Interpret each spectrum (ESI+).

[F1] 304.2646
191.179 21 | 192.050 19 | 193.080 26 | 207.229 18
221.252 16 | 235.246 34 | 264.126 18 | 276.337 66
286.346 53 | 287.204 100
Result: Composition C18H35NNaO+; not identified further. Another ion of the same compound would help confirm this. Much of the strong signal is not assigned to this ion. Eluted at 36.9 min.

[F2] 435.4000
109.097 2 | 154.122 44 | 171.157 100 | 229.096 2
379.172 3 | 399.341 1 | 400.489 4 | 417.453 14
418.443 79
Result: Composition C27H51N2O2+; not identified further. A better scan would help confirm this. Much of the strong signal is not assigned to this ion. Eluted at 36.9 min.

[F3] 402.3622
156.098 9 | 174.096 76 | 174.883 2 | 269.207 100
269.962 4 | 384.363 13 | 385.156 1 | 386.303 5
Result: Composition C23H48NO4+; not identified further. A better scan would help confirm this. Much of the strong signal is not assigned to this ion. Eluted at 36.8 min.

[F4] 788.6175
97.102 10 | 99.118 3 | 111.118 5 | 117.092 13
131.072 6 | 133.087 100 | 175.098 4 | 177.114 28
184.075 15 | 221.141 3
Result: Tentatively CCCCCCCCCCCCCCCCOCCOCCOCCOCCOCCOCCOCCOCCOCCOCCOCCOCCO or a related isomer (C40H82O13, [M+NH4]+). Likely class: Organooxygen compounds. Estimated probability 0.52. Eluted at 36.6 min.
Assigned peaks: 97.102: C7H13+; 111.118: C8H15+; 117.092: C6H13O2+; 131.072: C6H11O3+; 133.087: C6H13O3+; 177.114: C8H17O4+
Chance of each structure for C40H82O13 [M+NH4]+: CCCCCCCCCCCCCCCCOCCOCCOCCOCCOCCOCCOCCOCCOCCOCCOCCOCCO 42%; CCCCCCCCC(CCCCCC)COCCOCCOCCOCCOCCOCCOCCOCCOCCOCCOCCOCCO 4%; none of these 54%

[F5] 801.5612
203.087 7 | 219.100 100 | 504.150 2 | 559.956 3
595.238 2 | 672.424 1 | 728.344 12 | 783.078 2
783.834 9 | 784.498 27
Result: Ion formula probably C48H73N4O6+. Another ion of the same compound would help confirm this. Estimated probability 0.63. Eluted at 36.7 min.
Assigned peaks: 203.087: C16H11+; 219.100: C8H15N2O5+

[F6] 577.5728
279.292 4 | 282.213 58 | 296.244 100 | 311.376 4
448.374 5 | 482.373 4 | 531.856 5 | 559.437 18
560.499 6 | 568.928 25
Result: Tentative formulas, best first: C37H73N2O2+ (40% of fragment height). Eluted at 37.5 min.

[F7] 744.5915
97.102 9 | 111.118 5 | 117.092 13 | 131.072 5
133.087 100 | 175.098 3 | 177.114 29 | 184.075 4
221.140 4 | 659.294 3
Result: Tentatively CCCCCCCCCCCCCCCCOCCOCCOCCOCCOCCOCCOCCOCCOCCOCCOCCO or a related isomer (C38H78O12, [M+NH4]+). Estimated probability 0.62. Eluted at 37.2 min.
Assigned peaks: 97.102: C7H13+; 111.118: C8H15+; 117.092: C6H13O2+; 131.072: C6H11O3+; 133.087: C6H13O3+; 177.114: C8H17O4+; 221.140: C10H21O5+
Chance of each structure for C38H78O12 [M+NH4]+: CCCCCCCCCCCCCCCCOCCOCCOCCOCCOCCOCCOCCOCCOCCOCCOCCO 62%; none of these 38%

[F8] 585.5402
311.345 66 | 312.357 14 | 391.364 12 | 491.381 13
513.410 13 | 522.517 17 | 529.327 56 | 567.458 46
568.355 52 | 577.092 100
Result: Composition C36H70N2NaO2+; not identified further. Another ion of the same compound would help confirm this. Much of the strong signal is not assigned to this ion. Eluted at 37.3 min.

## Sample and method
Species: Mus musculus
Instrument: LTQ Orbitrap Velos
Study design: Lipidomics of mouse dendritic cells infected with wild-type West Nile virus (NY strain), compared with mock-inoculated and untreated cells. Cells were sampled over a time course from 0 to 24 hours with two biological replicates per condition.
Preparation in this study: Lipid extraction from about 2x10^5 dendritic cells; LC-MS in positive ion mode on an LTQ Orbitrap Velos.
Material: dendritic cells
Time: 4 h
Method: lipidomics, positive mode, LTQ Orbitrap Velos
Treatment: West Nile virus wild type (WNV-NY)
Title: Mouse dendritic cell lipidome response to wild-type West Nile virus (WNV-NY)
